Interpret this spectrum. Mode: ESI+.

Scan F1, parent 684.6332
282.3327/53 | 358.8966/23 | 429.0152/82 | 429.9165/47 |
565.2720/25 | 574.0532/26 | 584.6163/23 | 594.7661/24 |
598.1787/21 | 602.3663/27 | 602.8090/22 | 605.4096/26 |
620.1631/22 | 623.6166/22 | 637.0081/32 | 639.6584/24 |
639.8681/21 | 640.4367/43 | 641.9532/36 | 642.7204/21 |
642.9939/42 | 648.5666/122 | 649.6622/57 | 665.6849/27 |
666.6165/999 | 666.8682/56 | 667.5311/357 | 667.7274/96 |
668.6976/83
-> Likely inorganic or metal-containing ion. RT 1098 s.

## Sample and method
Organism: Fungi
Acquired on: amaZon X
Study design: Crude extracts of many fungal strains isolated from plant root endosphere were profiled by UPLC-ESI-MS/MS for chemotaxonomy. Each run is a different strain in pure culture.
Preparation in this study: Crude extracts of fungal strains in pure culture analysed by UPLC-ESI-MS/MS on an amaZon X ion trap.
Material: crude extract of pure fungal culture
Setting: root endosphere isolate
Method: UPLC-ESI-MS/MS, amaZon X
Dataset: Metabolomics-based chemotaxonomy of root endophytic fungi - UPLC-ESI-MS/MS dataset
